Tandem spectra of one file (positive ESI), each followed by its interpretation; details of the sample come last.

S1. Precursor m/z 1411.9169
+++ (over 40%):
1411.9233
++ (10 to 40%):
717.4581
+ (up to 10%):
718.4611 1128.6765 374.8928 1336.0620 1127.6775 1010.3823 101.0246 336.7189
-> Ion formula probably C78H132NaO20+. A better scan would help confirm this. It comes off at 842 s.

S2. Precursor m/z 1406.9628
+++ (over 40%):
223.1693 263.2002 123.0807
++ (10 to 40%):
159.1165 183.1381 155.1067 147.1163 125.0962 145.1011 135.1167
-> Ion formula probably C78H136NO20+. It comes off at 855 s.
Peak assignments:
  123.0807 C8H11O+
  125.0962 C8H13O+
  135.1167 C10H15+
  145.1011 C11H13+
  155.1067 C9H15O2+
  159.1165 C12H15+
  183.1381 C11H19O2+
  223.1693 C14H23O2+

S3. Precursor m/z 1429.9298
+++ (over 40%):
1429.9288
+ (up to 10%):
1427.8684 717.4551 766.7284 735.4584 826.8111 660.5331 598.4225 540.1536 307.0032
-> Ion formula probably C78H134NaO21+. Another ion of the same compound would help confirm this. It comes off at 864 s.

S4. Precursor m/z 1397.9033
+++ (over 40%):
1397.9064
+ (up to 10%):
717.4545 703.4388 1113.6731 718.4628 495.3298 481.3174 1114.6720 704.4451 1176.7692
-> Ion formula probably C77H130NaO20+. It comes off at 870 s.

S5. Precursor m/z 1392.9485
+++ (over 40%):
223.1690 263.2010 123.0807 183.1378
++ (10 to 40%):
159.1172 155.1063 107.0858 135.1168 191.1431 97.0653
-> Ion formula probably C77H134NO20+. It comes off at 870 s.
Peak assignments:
  97.0653 C6H9O+
  107.0858 C8H11+
  123.0807 C8H11O+
  135.1168 C10H15+
  155.1063 C9H15O2+
  159.1172 C12H15+
  183.1378 C11H19O2+
  191.1431 C13H19O+
  263.2010 C17H27O2+

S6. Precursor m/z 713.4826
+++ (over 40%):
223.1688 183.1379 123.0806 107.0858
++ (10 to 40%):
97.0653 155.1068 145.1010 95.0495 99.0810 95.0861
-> Fragments with one fitting formula: 107.0858 C8H11+, 99.0810 C6H11O+, 97.0653 C6H9O+, 95.0861 C7H11+, 95.0495 C6H7O+. It comes off at 870 s.

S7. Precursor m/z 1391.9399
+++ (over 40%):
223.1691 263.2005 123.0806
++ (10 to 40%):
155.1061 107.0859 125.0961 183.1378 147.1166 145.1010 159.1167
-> Ion formula probably C78H133O20+. What was isolated is the M+2 isotope of that ion. It comes off at 870 s.

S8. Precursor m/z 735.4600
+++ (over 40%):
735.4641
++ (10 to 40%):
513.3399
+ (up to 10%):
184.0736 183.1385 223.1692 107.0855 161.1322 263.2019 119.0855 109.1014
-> Fragments with one fitting formula: 119.0855 C9H11+, 109.1014 C8H13+, 107.0855 C8H11+. It comes off at 874 s.

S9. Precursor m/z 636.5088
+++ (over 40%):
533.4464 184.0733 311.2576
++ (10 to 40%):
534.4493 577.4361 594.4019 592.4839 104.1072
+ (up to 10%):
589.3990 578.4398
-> Precursor loses C3H9N to 577.4361. Fragments with one fitting formula: 104.1072 C5H14NO+. It comes off at 875 s.

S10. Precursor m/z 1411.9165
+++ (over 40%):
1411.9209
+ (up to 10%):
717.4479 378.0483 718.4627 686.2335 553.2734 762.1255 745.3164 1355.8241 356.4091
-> Ion formula probably C78H132NaO20+. A better scan would help confirm this. It comes off at 879 s.

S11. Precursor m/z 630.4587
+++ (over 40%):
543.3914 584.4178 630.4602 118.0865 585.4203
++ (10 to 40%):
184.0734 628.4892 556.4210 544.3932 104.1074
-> Precursor loses C2H6O to 584.4178. Fragments with one fitting formula: 118.0865 C5H12NO2+, 104.1074 C5H14NO+. It comes off at 898 s.

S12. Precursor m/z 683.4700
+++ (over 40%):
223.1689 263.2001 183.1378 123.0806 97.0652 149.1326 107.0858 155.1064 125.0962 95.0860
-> Fragments with one fitting formula: 149.1326 C11H17+, 107.0858 C8H11+, 97.0652 C6H9O+, 95.0860 C7H11+. It comes off at 904 s.

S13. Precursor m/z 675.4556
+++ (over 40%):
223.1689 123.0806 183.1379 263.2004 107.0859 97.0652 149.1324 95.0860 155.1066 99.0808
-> Fragments with one fitting formula: 149.1324 C11H17+, 107.0859 C8H11+, 99.0808 C6H11O+, 97.0652 C6H9O+, 95.0860 C7H11+. It comes off at 909 s.

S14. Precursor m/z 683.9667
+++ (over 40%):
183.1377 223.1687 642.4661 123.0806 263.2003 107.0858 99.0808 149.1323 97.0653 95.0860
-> Fragments with one fitting formula: 107.0858 C8H11+, 99.0808 C6H11O+, 97.0653 C6H9O+, 95.0860 C7H11+. It comes off at 910 s.

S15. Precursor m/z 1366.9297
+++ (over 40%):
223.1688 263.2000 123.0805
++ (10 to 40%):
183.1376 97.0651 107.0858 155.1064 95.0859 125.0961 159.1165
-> Fragments with one fitting formula: 107.0858 C8H11+, 97.0651 C6H9O+, 95.0859 C7H11+. It comes off at 911 s.

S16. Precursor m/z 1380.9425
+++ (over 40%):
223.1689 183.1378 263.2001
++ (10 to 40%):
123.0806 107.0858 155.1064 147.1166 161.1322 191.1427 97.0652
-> Ion formula probably C76H134NO20+. It comes off at 911 s.
Peak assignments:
  97.0652 C6H9O+
  107.0858 C8H11+
  123.0806 C8H11O+
  147.1166 C11H15+
  155.1064 C9H15O2+
  161.1322 C12H17+
  183.1378 C11H19O2+

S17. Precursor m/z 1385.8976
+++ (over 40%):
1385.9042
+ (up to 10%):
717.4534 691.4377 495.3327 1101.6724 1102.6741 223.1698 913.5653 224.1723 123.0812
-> Ion formula probably C76H130NaO20+. Another ion of the same compound would help confirm this. It comes off at 912 s.

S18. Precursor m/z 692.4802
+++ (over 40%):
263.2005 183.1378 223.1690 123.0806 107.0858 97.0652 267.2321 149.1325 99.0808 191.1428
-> Fragments with one fitting formula: 149.1325 C11H17+, 107.0858 C8H11+, 99.0808 C6H11O+, 97.0652 C6H9O+. It comes off at 912 s.

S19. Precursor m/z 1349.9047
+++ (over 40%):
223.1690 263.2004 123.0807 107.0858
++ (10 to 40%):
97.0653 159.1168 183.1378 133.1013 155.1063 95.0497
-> Fragments with one fitting formula: 159.1168 C12H15+, 133.1013 C10H13+, 107.0858 C8H11+, 97.0653 C6H9O+, 95.0497 C6H7O+. It comes off at 913 s.

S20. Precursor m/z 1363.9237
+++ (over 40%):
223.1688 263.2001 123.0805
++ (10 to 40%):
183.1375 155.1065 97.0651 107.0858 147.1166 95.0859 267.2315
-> Ion formula probably C76H131O20+. Another ion of the same compound would help confirm this. It comes off at 914 s.
Peak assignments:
  95.0859 C7H11+
  97.0651 C6H9O+
  107.0858 C8H11+
  123.0805 C8H11O+
  147.1166 C11H15+
  155.1065 C9H15O2+

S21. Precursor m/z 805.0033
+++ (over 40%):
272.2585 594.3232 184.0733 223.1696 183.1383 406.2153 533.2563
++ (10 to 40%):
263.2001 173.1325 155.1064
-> Fragments with one fitting formula: 173.1325 C13H17+. It comes off at 916 s.

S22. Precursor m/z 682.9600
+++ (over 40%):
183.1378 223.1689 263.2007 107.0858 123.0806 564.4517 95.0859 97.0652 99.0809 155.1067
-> Fragments with one fitting formula: 107.0858 C8H11+, 99.0809 C6H11O+, 97.0652 C6H9O+, 95.0859 C7H11+. It comes off at 917 s.

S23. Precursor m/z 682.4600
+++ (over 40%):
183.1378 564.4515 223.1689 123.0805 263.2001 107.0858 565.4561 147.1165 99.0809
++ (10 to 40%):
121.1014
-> Fragments with one fitting formula: 121.1014 C9H13+, 107.0858 C8H11+, 99.0809 C6H11O+. It comes off at 917 s.

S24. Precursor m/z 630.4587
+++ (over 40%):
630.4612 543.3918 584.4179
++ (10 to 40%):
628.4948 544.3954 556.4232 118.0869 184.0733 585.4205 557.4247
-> Precursor loses C2H6O to 584.4179. Fragments with one fitting formula: 118.0869 C5H12NO2+. It comes off at 924 s.

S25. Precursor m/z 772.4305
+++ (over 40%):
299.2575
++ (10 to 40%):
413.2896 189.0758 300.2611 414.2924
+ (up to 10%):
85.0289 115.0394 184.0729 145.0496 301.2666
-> Fragments with one fitting formula: 115.0394 C5H7O3+, 85.0289 C4H5O2+. It comes off at 927 s.

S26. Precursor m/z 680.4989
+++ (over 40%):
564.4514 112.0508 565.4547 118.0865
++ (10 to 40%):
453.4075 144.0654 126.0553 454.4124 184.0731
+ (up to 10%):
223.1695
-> Fragments with one fitting formula: 144.0654 C6H10NO3+, 126.0553 C6H8NO2+, 118.0865 C5H12NO2+, 112.0508 C4H6N3O+. Formula candidates: C41H66N3O5+ (94% of fragment height). It comes off at 930 s.

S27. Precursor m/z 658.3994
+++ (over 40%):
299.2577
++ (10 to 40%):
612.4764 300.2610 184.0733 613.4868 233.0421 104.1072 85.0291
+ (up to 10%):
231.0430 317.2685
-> Fragments with one fitting formula: 104.1072 C5H14NO+, 85.0291 C4H5O2+. Possible markers: 104.1072 (choline). It comes off at 931 s.

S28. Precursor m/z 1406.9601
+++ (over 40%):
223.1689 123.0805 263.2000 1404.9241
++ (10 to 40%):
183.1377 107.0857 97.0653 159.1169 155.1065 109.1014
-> Ion formula probably C78H136NO20+. It comes off at 933 s.
Peak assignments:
  97.0653 C6H9O+
  107.0857 C8H11+
  109.1014 C8H13+
  123.0805 C8H11O+
  155.1065 C9H15O2+
  159.1169 C12H15+
  183.1377 C11H19O2+

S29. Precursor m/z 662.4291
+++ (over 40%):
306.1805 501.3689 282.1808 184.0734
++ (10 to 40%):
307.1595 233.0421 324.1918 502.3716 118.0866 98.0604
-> Fragments with one fitting formula: 118.0866 C5H12NO2+, 98.0604 C5H8NO+. It comes off at 939 s.

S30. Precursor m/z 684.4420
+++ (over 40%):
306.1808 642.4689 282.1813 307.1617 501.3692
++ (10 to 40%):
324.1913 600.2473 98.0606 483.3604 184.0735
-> Fragments with one fitting formula: 98.0606 C5H8NO+. It comes off at 941 s.

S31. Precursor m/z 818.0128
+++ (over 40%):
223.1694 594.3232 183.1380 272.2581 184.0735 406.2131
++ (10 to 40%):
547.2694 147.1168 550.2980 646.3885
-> Fragments with one fitting formula: 147.1168 C11H15+. It comes off at 944 s.

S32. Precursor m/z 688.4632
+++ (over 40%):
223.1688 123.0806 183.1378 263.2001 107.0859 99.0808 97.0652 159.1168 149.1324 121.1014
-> Fragments with one fitting formula: 159.1168 C12H15+, 149.1324 C11H17+, 121.1014 C9H13+, 107.0859 C8H11+, 99.0808 C6H11O+, 97.0652 C6H9O+. It comes off at 952 s.

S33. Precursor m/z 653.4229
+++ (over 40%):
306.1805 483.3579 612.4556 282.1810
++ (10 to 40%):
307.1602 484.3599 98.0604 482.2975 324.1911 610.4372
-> Fragments with one fitting formula: 98.0604 C5H8NO+. It comes off at 954 s.

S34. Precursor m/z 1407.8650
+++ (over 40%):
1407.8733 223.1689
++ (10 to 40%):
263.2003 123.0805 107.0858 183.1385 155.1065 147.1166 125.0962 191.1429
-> Fragments with one fitting formula: 107.0858 C8H11+. It comes off at 954 s.

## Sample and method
Source: Theonella swinhoei
Acquired on: Q Exactive
Preparation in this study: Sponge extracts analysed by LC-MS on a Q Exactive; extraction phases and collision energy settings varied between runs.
Material: sponge tissue
Data set: Theonella swinhoei (white chemotype)
